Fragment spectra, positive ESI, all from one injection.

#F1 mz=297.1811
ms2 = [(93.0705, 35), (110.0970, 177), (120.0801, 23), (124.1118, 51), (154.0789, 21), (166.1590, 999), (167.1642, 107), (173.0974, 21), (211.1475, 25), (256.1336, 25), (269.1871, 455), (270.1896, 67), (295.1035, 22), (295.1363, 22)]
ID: Ion formula probably C18H26NaO2+. Possibly formed in the source. Much of the strong signal is not assigned to this ion. Retention time: 336 s.

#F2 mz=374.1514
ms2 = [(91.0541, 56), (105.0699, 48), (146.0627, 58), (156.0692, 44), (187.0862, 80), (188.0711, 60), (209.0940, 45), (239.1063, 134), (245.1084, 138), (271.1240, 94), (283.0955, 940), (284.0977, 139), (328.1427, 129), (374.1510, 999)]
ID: Ion C22H20N3O3+, likely [M+H]+ of C22H19N3O3; structure open. (p = 0.72). Retention time: 341 s.
Peaks: 374.1510 = C22H20N3O3+ precursor; 328.1427 = C21H18N3O+ (loss of CH2O2); 283.0955 = C15H13N3O3+•; 271.1240 = C19H15N2+ (loss of C3H5NO3); 245.1084 = C17H13N2+ (loss of C5H7NO3); 239.1063 = C16H15O2+ (loss of C6H5N3O); 188.0711 = C11H10NO2+ (loss of C11H10N2O); 187.0862 = C11H11N2O+ (loss of C11H9NO2); 105.0699 = C8H9+; 91.0541 = C7H7+

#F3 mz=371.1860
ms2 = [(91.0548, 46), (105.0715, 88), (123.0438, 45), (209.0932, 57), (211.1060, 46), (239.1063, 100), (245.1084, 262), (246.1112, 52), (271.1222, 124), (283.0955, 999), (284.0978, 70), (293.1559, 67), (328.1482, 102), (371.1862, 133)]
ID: Ion formula probably C22H27O5+. (p = 0.84). Retention time: 342 s.
Peaks: 371.1862 = C22H27O5+ precursor; 283.0955 = C17H15O4+ (loss of C5H12O); 239.1063 = C16H15O2+ (loss of C6H12O3); 123.0438 = C7H7O2+; 91.0548 = C7H7+

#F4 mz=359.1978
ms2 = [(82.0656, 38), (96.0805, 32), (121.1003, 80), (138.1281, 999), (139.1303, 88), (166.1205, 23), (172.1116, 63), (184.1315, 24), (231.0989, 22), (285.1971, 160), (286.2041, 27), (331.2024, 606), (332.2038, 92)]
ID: Ion C20H27N2O4+, likely [M+H]+ of C20H26N2O4; structure open. (p = 0.89). Retention time: 357 s.
Peaks: 331.2024 = C19H27N2O3+ (loss of CO); 285.1971 = C18H25N2O+ (loss of C2H2O3); 172.1116 = C12H14N+ (loss of C8H13NO4); 138.1281 = C9H16N+; 121.1003 = C9H13+

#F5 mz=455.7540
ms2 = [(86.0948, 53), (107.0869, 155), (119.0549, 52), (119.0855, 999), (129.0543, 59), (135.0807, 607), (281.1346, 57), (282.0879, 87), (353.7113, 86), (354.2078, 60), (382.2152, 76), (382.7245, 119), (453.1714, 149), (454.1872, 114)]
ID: By mass alone: 135.0807 C9H11O+, 119.0855 C9H11+. No formula scored well. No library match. Retention time: 378 s.

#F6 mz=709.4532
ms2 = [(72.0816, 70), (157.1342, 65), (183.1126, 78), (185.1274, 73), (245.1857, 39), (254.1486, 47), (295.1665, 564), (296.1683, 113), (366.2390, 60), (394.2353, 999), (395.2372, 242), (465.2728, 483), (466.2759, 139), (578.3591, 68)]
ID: By mass alone: 157.1342 C8H17N2O+, 72.0816 C4H10N+. No formula scored well. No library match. Retention time: 390 s.

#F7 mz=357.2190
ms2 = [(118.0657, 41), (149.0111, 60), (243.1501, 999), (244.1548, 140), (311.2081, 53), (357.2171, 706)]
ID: Tentative formulas, best first: C21H29N2O3+ (score 0.15, explains 70%). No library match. Retention time: 453 s.

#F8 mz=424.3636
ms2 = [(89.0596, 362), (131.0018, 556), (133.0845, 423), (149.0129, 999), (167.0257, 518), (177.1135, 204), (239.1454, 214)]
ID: Ion formula probably C22H50NO6+. The call may need more than this one scan. Much of the strong signal is not assigned to this ion. Retention time: 468 s.

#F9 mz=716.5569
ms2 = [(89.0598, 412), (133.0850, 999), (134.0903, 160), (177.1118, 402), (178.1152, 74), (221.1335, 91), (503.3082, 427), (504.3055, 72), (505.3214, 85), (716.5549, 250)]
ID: Ion C36H78NO12+, likely [M+NH4]+ of C36H74O12; structure open. (p = 0.74). Retention time: 505 s.
Candidates for C36H74O12 [M+NH4]+, with the chance of each: CCCCCCCCCCCCCCOCCOCCOCCOCCOCCOCCOCCOCCOCCOCCOCCO, p=46%; not listed, p=54%
Peaks: 716.5549 = C36H78NO12+ precursor; 503.3082 = C22H47O12+; 221.1335 = C17H17+; 177.1118 = C8H17O4+; 133.0850 = C6H13O3+; 89.0598 = C4H9O2+

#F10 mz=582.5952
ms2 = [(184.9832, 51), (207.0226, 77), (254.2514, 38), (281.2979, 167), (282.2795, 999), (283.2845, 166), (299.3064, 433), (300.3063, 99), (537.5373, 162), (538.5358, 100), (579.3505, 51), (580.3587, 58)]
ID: [M+NH4]+ of C36H72N2O2; probably N-[2-(hexadecanoylamino)ethyl]octadecanamide, CCCCCCCCCCCCCCCCCC(=O)NCCNC(=O)CCCCCCCCCCCCCCC or a near isomer. (p = 0.70). Retention time: 720 s.
Candidates for C36H72N2O2 [M+NH4]+, with the chance of each: N-[2-(hexadecanoylamino)ethyl]octadecanamide, CCCCCCCCCCCCCCCCCC(=O)NCCNC(=O)CCCCCCCCCCCCCCC, p=70%; not listed, p=30%
Peaks: 537.5373 = C34H69N2O2+ (loss of C2H7N); 299.3064 = C18H39N2O+; 282.2795 = C18H36NO+

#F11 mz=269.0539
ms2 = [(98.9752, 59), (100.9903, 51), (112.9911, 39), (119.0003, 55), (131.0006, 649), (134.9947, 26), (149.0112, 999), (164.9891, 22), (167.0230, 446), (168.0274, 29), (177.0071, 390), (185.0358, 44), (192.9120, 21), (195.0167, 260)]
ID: Likely metal adduct ion. (p = 0.70). Retention time: 802 s.

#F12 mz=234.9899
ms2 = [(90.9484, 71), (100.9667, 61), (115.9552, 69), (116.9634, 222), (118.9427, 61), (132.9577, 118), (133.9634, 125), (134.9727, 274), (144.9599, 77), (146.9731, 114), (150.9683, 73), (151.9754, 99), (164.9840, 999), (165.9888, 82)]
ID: Likely inorganic or metal-containing ion. (p = 0.80). Retention time: 812 s.

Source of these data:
Source given for the study: food metagenome
Instrument: maXis
Study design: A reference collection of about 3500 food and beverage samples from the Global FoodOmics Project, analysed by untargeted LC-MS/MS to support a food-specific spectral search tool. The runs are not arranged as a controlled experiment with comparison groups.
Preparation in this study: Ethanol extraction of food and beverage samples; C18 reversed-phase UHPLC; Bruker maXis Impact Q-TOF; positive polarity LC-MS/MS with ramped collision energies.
Material: food and beverage
Method: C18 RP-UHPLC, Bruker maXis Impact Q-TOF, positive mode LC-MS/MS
Extract: ethanol
Project: Global Foodomics dataset 3500
Accession: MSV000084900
